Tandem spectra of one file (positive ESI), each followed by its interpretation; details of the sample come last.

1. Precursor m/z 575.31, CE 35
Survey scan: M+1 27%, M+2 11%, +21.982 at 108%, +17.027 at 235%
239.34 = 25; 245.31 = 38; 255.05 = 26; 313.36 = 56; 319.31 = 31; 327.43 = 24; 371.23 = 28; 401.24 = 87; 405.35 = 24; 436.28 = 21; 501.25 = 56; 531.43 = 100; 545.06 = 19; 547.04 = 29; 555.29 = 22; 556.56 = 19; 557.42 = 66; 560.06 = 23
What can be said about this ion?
Tentative composition C28H47O12+. This spectrum alone may not be enough to confirm it. Eluted at 1971 s.

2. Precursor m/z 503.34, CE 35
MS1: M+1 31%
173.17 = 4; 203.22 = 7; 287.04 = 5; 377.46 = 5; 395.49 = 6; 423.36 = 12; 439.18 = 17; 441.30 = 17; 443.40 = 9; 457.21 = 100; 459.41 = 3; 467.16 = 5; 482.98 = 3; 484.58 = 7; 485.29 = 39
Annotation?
Tentative composition C30H47O6+. This spectrum alone may not be enough to confirm it. Eluted at 2025 s.

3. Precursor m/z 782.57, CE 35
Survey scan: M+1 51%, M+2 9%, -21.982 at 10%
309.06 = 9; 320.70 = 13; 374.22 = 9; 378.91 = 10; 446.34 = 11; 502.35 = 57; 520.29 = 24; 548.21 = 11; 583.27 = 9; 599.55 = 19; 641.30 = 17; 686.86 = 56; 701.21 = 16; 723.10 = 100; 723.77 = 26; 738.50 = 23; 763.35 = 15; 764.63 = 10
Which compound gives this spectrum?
Tentative composition C44H81NO8P+. This spectrum alone may not be enough to confirm it. Eluted at 1961 s.

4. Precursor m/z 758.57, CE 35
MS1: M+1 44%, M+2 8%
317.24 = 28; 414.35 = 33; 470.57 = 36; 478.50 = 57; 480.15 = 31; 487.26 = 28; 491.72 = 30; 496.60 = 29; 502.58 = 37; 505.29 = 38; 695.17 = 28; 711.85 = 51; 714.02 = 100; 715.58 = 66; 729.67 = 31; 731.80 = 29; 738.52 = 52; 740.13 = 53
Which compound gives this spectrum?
Tentative composition C42H81NO8P+. This spectrum alone may not be enough to confirm it. Eluted at 1974 s.

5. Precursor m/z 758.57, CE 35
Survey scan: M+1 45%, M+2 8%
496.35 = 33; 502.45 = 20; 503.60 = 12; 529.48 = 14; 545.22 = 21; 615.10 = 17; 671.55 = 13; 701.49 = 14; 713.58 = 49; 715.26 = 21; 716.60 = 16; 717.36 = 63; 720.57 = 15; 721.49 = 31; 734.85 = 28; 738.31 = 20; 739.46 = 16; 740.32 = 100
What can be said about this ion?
Tentative composition C42H81NO8P+. This spectrum alone may not be enough to confirm it. Eluted at 2029 s.

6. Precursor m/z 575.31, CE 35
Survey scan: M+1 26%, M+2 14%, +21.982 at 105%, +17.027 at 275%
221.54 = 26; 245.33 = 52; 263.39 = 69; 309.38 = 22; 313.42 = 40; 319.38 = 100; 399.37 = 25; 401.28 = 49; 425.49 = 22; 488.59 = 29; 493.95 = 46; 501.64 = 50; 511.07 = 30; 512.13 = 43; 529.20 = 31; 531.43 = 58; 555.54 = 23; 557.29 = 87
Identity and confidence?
Tentative composition C28H47O12+. This spectrum alone may not be enough to confirm it. Eluted at 1973 s.

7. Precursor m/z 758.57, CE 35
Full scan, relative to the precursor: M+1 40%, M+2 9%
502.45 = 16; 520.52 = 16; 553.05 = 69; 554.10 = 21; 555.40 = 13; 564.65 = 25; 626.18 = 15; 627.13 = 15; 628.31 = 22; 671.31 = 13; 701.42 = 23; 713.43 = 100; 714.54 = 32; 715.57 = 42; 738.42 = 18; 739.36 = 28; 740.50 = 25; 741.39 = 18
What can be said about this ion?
Tentative composition C42H81NO8P+. This spectrum alone may not be enough to confirm it. Eluted at 1957 s.

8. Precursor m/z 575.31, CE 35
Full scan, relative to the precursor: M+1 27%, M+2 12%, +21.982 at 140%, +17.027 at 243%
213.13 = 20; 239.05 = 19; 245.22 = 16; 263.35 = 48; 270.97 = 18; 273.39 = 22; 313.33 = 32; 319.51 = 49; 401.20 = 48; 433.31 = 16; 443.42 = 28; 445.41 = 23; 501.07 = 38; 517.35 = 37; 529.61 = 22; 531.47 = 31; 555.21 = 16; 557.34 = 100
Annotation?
Tentative composition C28H47O12+. This spectrum alone may not be enough to confirm it. Eluted at 1967 s.

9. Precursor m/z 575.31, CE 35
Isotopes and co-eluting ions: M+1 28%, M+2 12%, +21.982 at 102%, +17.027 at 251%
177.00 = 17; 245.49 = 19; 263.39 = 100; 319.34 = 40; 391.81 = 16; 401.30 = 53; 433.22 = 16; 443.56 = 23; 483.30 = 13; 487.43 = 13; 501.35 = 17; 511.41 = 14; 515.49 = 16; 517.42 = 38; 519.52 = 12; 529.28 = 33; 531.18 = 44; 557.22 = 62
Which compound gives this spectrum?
Tentative composition C28H47O12+. This spectrum alone may not be enough to confirm it. Eluted at 1963 s.

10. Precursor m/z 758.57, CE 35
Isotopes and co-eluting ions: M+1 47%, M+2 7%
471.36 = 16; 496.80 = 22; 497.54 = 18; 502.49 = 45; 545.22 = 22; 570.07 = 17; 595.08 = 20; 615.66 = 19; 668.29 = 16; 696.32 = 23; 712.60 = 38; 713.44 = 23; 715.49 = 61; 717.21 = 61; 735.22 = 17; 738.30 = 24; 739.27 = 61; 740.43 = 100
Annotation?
Tentative composition C42H81NO8P+. This spectrum alone may not be enough to confirm it. Eluted at 2021 s.

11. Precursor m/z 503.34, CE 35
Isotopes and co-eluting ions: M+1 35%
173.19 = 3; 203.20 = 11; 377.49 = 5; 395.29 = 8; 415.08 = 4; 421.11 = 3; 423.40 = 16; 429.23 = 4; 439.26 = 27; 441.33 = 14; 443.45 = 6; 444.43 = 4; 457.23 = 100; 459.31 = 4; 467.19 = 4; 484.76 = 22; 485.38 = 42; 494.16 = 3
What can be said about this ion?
Tentative composition C30H47O6+. This spectrum alone may not be enough to confirm it. Eluted at 2029 s.

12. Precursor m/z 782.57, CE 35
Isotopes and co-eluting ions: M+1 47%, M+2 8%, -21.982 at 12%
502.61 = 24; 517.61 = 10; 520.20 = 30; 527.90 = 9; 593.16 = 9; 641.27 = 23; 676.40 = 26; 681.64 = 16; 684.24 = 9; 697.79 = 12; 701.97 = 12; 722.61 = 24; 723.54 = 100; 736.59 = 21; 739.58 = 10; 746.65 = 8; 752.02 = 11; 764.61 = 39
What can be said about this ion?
Tentative composition C44H81NO8P+. This spectrum alone may not be enough to confirm it. Eluted at 1953 s.

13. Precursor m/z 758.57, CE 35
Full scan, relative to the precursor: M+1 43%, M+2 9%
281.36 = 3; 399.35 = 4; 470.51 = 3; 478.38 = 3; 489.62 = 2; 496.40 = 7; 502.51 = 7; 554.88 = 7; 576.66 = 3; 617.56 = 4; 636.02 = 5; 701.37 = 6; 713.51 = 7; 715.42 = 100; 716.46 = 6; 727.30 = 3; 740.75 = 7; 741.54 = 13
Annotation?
Tentative composition C42H81NO8P+. This spectrum alone may not be enough to confirm it. Eluted at 1953 s.

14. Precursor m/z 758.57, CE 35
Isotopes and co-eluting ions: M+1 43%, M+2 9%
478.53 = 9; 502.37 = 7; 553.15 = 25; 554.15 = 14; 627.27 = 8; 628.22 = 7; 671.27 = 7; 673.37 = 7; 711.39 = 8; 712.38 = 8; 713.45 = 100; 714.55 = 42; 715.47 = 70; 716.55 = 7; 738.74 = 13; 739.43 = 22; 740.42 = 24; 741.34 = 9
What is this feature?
Tentative composition C42H81NO8P+. This spectrum alone may not be enough to confirm it. Eluted at 1952 s.

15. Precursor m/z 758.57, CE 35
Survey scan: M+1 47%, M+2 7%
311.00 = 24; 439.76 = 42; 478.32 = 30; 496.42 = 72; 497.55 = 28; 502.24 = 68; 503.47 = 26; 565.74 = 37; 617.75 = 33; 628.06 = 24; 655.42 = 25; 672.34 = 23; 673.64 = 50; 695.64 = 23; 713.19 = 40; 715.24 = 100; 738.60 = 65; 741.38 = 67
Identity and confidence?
Tentative composition C42H81NO8P+. This spectrum alone may not be enough to confirm it. Eluted at 2023 s.

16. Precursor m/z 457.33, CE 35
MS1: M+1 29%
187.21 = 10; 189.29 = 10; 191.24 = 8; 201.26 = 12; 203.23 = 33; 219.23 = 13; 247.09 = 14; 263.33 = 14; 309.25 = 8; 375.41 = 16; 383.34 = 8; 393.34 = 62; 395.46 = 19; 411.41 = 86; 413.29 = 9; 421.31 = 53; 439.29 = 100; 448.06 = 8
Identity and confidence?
Tentative composition C29H45O4+. This spectrum alone may not be enough to confirm it. Eluted at 2024 s.

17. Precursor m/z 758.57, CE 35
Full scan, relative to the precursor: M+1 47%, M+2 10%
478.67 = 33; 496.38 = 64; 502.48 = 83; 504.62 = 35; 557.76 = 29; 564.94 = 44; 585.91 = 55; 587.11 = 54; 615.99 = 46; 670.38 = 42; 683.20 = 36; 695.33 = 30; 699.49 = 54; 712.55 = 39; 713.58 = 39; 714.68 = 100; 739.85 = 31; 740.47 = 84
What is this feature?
Tentative composition C42H81NO8P+. This spectrum alone may not be enough to confirm it. Eluted at 1978 s.

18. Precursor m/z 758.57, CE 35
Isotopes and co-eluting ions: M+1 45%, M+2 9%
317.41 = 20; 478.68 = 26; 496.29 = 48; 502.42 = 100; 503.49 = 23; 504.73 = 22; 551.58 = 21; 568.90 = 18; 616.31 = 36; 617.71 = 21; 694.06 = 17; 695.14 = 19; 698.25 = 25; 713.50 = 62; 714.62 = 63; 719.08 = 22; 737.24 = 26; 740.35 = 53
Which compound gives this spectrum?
Tentative composition C42H81NO8P+. This spectrum alone may not be enough to confirm it. Eluted at 2019 s.

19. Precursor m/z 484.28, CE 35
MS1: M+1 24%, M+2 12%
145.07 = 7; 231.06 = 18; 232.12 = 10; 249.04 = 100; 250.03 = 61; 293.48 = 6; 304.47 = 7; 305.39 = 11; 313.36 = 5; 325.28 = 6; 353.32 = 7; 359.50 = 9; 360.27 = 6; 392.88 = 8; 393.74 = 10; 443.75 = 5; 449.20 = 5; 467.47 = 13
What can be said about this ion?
Tentative composition C22H38N5O7+. This spectrum alone may not be enough to confirm it. Eluted at 1981 s.

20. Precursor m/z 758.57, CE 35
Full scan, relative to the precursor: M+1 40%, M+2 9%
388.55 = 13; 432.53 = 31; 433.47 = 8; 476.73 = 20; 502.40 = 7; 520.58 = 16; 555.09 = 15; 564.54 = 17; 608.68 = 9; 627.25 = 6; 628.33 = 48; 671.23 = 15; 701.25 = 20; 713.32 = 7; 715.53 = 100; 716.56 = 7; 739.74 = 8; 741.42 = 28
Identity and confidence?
Tentative composition C42H81NO8P+. This spectrum alone may not be enough to confirm it. Eluted at 1958 s.

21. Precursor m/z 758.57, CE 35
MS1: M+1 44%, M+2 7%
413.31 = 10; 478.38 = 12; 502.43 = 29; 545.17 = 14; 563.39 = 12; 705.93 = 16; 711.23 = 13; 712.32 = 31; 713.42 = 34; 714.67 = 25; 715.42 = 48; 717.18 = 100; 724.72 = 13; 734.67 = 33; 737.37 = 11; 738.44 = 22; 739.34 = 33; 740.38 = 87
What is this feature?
Tentative composition C42H81NO8P+. This spectrum alone may not be enough to confirm it. Eluted at 2026 s.

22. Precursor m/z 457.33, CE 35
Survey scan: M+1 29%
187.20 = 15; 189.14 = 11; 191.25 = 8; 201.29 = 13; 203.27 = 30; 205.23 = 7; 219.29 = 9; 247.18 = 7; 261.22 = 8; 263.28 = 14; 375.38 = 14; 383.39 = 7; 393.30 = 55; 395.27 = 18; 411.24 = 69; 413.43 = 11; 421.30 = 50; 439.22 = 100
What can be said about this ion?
Tentative composition C29H45O4+. This spectrum alone may not be enough to confirm it. Eluted at 2029 s.

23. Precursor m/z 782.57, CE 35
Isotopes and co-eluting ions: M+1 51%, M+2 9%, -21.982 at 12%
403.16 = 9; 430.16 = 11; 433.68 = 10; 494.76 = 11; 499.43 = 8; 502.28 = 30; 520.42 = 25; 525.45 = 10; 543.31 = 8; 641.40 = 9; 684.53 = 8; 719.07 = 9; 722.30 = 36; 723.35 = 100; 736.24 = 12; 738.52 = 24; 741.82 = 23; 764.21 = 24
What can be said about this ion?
Tentative composition C44H81NO8P+. This spectrum alone may not be enough to confirm it. Eluted at 1957 s.

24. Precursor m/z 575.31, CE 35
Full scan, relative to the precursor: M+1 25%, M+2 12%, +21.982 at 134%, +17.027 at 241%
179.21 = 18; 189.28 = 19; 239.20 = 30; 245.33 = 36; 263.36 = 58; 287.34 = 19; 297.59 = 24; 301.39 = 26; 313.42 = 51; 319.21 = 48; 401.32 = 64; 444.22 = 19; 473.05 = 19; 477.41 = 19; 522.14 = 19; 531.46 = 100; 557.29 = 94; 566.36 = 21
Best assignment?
Tentative composition C28H47O12+. This spectrum alone may not be enough to confirm it. Eluted at 1969 s.

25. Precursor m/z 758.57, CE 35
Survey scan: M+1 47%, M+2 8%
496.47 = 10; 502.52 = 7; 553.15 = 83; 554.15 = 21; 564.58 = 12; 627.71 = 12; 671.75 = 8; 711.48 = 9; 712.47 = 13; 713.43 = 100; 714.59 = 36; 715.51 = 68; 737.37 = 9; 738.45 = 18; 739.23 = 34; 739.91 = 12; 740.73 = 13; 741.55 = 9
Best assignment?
Tentative composition C42H81NO8P+. This spectrum alone may not be enough to confirm it. Eluted at 1955 s.

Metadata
Listed for the study as a whole: Medicago truncatula, blank sample
Mass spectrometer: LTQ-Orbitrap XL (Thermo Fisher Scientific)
This injection: cultivar: Jemalong A17; treatment: 18O-labeled; tissue: shoot; organism: Medicago truncatula
Data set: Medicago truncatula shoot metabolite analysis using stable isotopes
